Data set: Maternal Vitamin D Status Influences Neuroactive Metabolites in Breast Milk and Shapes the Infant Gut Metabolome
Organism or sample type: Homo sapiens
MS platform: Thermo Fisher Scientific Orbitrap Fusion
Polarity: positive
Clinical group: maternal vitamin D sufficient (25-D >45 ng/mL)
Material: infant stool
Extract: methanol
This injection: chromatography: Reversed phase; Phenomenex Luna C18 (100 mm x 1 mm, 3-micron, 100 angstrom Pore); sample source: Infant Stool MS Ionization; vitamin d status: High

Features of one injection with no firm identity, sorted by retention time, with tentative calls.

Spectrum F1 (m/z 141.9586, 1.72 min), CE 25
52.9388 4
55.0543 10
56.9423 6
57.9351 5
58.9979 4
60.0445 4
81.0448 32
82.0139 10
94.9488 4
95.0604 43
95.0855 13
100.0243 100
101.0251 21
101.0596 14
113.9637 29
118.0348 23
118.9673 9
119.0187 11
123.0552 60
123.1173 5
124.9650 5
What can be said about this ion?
Neutral losses: CO to 113.9637. No formula scored well. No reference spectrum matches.

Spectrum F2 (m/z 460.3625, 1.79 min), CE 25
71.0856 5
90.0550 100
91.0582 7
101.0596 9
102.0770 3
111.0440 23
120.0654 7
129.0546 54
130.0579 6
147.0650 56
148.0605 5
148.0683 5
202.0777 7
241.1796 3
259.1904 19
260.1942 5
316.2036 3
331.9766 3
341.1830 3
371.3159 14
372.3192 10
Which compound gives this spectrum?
Candidate ion formulas, none certain: C25H50NO6+ (75% of fragment height). If C25H50NO6+: fragments: 371.3159 C22H43O4+, 259.1904 C14H27O4+, 147.0650 C6H11O4+, 129.0546 C6H9O3+, 111.0440 C6H7O2+, 101.0596 C5H9O2+, 71.0856 C5H11+. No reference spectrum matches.

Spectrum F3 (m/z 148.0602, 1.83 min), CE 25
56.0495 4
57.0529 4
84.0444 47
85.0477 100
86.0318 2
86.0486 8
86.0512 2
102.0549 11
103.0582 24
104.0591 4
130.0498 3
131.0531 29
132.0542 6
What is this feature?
Ion formula C5H10NO4+; adduct and structure open. Some main peaks are unassigned, so the spectrum may be mixed.

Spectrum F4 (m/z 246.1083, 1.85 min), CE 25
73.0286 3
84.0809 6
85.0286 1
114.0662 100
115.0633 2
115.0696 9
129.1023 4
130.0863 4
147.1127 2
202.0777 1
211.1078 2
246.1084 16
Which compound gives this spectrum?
Likely formula C9H15N3O5 ([M+H]+, ion C9H16N3O5+). A better scan would help confirm this.
Assigned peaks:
  246.1084 precursor
  114.0662 C4H8N3O+
  84.0809 C5H10N+

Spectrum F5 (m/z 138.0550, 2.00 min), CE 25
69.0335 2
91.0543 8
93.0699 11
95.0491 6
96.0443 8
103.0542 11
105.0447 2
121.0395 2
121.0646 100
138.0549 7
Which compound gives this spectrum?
Ion formula C7H8NO2+; adduct and structure open. May be an in-source fragment. Some main peaks are unassigned, so the spectrum may be mixed.

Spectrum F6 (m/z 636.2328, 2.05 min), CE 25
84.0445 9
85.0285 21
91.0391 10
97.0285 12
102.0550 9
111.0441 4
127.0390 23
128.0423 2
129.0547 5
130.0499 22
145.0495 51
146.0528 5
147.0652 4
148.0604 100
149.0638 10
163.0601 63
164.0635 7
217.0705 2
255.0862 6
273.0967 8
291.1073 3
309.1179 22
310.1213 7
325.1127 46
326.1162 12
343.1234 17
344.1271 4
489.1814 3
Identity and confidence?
Small ions: 163.0601 C6H11O5+, 148.0604 C5H10NO4+, 145.0495 C6H9O4+, 130.0499 C5H8NO3+, 129.0547 C6H9O3+, 127.0390 C6H7O3+, 102.0550 C4H8NO2+, 97.0285 C5H5O2+, 91.0391 C3H7O3+, 85.0285 C4H5O2+, 84.0445 C4H6NO+. No formula scored well. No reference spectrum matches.

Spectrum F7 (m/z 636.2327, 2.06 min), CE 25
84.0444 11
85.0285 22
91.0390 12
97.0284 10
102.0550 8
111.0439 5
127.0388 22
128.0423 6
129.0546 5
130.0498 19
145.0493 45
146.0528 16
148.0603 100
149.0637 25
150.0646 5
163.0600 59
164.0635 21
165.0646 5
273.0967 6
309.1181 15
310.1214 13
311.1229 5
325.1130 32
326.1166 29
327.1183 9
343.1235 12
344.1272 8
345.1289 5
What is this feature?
Small ions: 163.0600 C6H11O5+, 148.0603 C5H10NO4+, 130.0498 C5H8NO3+, 127.0388 C6H7O3+, 111.0439 C6H7O2+, 102.0550 C4H8NO2+, 97.0284 C5H5O2+, 91.0390 C3H7O3+, 85.0285 C4H5O2+, 84.0444 C4H6NO+. No formula scored well. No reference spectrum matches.

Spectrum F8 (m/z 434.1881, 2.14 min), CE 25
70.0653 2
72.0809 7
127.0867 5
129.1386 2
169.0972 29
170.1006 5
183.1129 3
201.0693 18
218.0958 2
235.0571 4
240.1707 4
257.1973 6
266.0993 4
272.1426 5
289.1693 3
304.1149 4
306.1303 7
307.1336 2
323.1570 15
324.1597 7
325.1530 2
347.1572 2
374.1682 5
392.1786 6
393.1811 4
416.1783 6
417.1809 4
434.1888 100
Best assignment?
Likely formula C17H31N5O4S2 ([M+H]+, ion C17H32N5O4S2+). Class: Carboxylic acids and derivatives.
Assigned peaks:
  434.1888 precursor
  416.1783 C17H30N5O3S2+
  392.1786 C15H30N5O3S2+
  374.1682 C15H28N5O2S2+
  347.1572 C14H27N4O2S2+
  323.1570 C12H27N4O2S2+
  306.1303 C12H24N3O2S2+
  304.1149 C12H22N3O2S2+
  289.1693 C12H25N4O2S+
  272.1426 C12H22N3O2S+
  266.0993 C9H20N3O2S2+
  257.1973 C12H25N4O2+
  240.1707 C12H22N3O2+
  183.1129 C9H15N2O2+
  169.0972 C8H13N2O2+
  129.1386 C7H17N2+
  127.0867 C6H11N2O+
  72.0809 C4H10N+
  70.0653 C4H8N+

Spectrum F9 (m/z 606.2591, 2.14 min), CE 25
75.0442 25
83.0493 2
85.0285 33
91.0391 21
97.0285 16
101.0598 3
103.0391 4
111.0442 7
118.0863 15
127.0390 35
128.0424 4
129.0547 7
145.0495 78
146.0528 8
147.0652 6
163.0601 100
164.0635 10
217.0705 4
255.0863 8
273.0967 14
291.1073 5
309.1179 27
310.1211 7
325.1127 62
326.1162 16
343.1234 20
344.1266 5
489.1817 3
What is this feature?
Ion formula probably C23H44NO17+.
Assigned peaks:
  343.1234 C12H23O11+
  325.1127 C12H21O10+
  309.1179 C12H21O9+
  291.1073 C12H19O8+
  273.0967 C12H17O7+
  255.0863 C12H15O6+
  163.0601 C6H11O5+
  147.0652 C6H11O4+
  145.0495 C6H9O4+
  129.0547 C6H9O3+
  127.0390 C6H7O3+
  118.0863 C5H12NO2+
  111.0442 C6H7O2+
  97.0285 C5H5O2+
  91.0391 C3H7O3+
  85.0285 C4H5O2+
  75.0442 C3H7O2+

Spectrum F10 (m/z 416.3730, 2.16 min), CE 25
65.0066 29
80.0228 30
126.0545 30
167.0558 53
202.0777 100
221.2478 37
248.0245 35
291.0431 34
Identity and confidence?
Ion formula probably C24H50NO4+. Some main peaks are unassigned, so the spectrum may be mixed.

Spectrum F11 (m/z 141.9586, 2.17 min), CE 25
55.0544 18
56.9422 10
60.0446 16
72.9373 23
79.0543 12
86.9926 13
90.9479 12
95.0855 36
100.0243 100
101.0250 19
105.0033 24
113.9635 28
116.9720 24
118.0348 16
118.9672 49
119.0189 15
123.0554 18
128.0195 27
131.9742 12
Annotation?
Reads as inorganic or metal-containing ion. A better scan would help confirm this.

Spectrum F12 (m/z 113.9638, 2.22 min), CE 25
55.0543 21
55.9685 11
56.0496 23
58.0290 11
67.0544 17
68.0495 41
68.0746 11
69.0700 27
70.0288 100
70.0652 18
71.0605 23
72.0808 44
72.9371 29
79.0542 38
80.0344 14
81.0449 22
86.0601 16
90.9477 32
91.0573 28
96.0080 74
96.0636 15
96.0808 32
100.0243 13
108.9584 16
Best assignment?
Probably not a sample metabolite as such: iron adduct ion, FeC2H4NO+. A better scan would help confirm this. The spectrum may be mixed.

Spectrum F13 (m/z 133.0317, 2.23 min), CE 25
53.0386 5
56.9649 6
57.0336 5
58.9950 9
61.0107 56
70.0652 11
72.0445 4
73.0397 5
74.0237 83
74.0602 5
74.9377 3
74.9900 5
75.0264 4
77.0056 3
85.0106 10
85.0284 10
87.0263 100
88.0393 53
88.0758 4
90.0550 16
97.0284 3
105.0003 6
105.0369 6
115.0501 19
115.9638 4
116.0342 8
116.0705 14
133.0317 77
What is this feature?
Neutral losses: CH2O2 to 87.0263, CH4S to 85.0284. Small ions: 85.0284 C4H5O2+, 73.0397 C2H5N2O+, 57.0336 C3H5O+. No formula scored well. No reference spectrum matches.

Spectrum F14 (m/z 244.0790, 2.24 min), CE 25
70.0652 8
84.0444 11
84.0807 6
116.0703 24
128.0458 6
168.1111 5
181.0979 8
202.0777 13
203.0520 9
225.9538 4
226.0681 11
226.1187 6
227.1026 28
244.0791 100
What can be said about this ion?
Ion formula probably C8H15NNaO6+.
Assigned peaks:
  244.0791 precursor
  226.0681 C8H13NNaO5+
  203.0520 C6H12NaO6+
  116.0703 C5H10NO2+
  84.0807 C5H10N+
  84.0444 C4H6NO+
  70.0652 C4H8N+

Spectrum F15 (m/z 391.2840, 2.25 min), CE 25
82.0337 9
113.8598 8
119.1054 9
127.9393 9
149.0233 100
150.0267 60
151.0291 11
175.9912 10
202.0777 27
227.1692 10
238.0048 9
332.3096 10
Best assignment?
Ion formula probably C24H39O4+.

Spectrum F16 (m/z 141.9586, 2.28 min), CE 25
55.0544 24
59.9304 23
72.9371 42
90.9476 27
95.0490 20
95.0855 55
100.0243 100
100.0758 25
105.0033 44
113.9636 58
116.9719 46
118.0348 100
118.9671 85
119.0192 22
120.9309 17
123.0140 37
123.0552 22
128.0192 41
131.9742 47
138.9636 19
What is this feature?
Reads as inorganic or metal-containing ion. A better scan would help confirm this.

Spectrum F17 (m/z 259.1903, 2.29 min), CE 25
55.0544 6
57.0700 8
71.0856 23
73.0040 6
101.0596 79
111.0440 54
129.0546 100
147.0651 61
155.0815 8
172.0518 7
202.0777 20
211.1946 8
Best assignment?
Likely Mono(2-ethylhexyl) adipate, CCCCC(CC)COC(=O)CCCCC(=O)O or a close isomer (C14H26O4, [M+H]+).
Candidates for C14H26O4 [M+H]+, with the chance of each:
  0.20 Mono(2-ethylhexyl) adipate, CCCCC(CC)COC(=O)CCCCC(=O)O
  0.04 Diisobutyl adipate, CC(C)COC(=O)CCCCC(=O)OCC(C)C
  0.76 other
Assigned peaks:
  147.0651 C6H11O4+
  129.0546 C6H9O3+
  111.0440 C6H7O2+
  101.0596 C5H9O2+
  71.0856 C5H11+
  57.0700 C4H9+
  55.0544 C4H7+

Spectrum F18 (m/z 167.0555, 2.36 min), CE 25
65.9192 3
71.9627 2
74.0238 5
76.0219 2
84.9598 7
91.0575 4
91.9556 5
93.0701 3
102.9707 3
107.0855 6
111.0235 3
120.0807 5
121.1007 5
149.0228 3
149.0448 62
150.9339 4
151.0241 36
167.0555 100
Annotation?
Reads as siloxane background ion.

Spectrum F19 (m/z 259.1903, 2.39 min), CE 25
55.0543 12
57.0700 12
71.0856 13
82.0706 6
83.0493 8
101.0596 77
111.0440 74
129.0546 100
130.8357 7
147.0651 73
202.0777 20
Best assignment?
Likely Mono(2-ethylhexyl) adipate, CCCCC(CC)COC(=O)CCCCC(=O)O or a close isomer (C14H26O4, [M+H]+).
Candidates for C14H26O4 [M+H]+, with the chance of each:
  0.20 Mono(2-ethylhexyl) adipate, CCCCC(CC)COC(=O)CCCCC(=O)O
  0.04 Diisobutyl adipate, CC(C)COC(=O)CCCCC(=O)OCC(C)C
  0.76 other
Assigned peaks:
  147.0651 C6H11O4+
  129.0546 C6H9O3+
  111.0440 C6H7O2+
  101.0596 C5H9O2+
  83.0493 C5H7O+
  71.0856 C5H11+
  57.0700 C4H9+
  55.0543 C4H7+
